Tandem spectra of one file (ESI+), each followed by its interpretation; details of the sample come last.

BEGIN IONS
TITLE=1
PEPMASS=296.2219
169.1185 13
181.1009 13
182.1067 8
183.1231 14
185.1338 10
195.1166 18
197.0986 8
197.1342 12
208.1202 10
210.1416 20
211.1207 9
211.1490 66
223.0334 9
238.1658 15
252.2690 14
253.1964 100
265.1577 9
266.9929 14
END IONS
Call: Best ion formula, uncertain: C17H30NO3+. Much of the strong signal is not assigned to this ion. Eluted at 6.2 min.

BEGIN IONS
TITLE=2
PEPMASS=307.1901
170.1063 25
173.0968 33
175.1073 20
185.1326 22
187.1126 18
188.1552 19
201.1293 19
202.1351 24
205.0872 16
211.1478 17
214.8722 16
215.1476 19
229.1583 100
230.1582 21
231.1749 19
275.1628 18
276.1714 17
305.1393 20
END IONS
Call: Composition C18H27O4+; not identified further. Eluted at 4.7 min.

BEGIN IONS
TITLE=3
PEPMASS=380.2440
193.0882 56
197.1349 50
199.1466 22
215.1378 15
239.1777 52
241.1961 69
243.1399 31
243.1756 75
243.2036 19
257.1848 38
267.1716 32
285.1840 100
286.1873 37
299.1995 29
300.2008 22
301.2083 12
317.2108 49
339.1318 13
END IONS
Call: Best ion formula, uncertain: C21H34NO5+. Eluted at 5.7 min.

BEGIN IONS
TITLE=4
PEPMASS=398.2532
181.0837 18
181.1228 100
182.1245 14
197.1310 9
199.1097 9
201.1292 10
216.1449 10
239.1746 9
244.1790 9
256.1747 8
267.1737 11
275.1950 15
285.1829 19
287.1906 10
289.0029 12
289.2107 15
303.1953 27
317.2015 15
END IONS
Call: Best ion formula, uncertain: C21H36NO6+. Confidence 0.78. Eluted at 5.8 min.
Assigned peaks: 181.1228 C11H17O2+ | 267.1737 C19H23O+ (C2H13NO5 lost) | 303.1953 C19H27O3+ (C2H9NO3 lost)

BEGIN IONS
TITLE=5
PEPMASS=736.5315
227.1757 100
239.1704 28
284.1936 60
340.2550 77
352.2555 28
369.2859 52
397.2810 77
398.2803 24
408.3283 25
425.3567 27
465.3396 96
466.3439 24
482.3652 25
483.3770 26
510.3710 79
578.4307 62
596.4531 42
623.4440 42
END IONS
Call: Ion C38H70N7O7+, likely [M+H]+ of C38H69N7O7; structure open. Likely class: Carboxylic acids and derivatives. A better scan would help confirm this. Confidence 0.86. Eluted at 6.6 min.
Assigned peaks: 227.1757 C12H23N2O2+ | 239.1704 C8H23N4O4+ | 284.1936 C9H26N5O5+ | 340.2550 C13H34N5O5+ | 352.2555 C14H34N5O5+ | 369.2859 C19H37N4O3+ | 397.2810 C20H37N4O4+ | 398.2803 C24H36N3O2+ | 408.3283 C17H42N7O4+ | 465.3396 C20H45N6O6+ | 482.3652 C20H48N7O6+ | 578.4307 C36H56N3O3+ (C2H14N4O4 lost)

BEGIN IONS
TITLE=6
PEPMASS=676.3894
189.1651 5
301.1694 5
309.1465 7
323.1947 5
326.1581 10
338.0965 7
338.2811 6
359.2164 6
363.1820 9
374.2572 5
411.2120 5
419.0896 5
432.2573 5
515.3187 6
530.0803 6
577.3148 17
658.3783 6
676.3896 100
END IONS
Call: Ion C32H55N5NaO9+, likely [M+Na]+ of C32H55N5O9; structure open. Likely class: Peptidomimetics. Another ion of the same compound would help confirm this. Confidence 0.84. Eluted at 6.5 min.
Assigned peaks: 301.1694 C21H21N2+ | 309.1465 C18H22NaO3+ | 374.2572 C23H33N3Na+ | 658.3783 C32H53N5NaO8+ (H2O lost) | 676.3896 C32H55N5NaO9+ (precursor)

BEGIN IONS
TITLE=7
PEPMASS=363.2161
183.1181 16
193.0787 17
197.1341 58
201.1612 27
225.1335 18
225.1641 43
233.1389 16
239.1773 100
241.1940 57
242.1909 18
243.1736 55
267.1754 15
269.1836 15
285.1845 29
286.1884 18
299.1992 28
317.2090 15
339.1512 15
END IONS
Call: Ion C21H31O5+, likely [M+H]+ of C21H30O5; structure open. Eluted at 5.7 min.

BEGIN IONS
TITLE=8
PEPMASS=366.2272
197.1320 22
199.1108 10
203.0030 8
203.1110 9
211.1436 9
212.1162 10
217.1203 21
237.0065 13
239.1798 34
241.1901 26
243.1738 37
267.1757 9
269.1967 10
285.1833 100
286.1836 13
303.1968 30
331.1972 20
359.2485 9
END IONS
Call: Ion C20H32NO5+, likely [M+NH4]+ of C20H28O5; structure open. Confidence 0.77. Eluted at 4.9 min.
Assigned peaks: 197.1320 C15H17+ (C5H15NO5 lost) | 199.1108 C14H15O+ (C6H17NO4 lost) | 239.1798 C18H23+ (C2H9NO5 lost) | 243.1738 C17H23O+ (C3H9NO4 lost) | 285.1833 C19H25O2+ (CH7NO3 lost)

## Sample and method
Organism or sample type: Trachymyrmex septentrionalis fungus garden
Acquired on: maXis
Study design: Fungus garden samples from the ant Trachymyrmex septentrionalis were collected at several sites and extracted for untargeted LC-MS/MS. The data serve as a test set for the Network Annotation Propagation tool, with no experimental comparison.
Material: fungus garden
Extract: dichloromethane/methanol
Method: C18 reversed phase, ESI, maXis Q-TOF
Project: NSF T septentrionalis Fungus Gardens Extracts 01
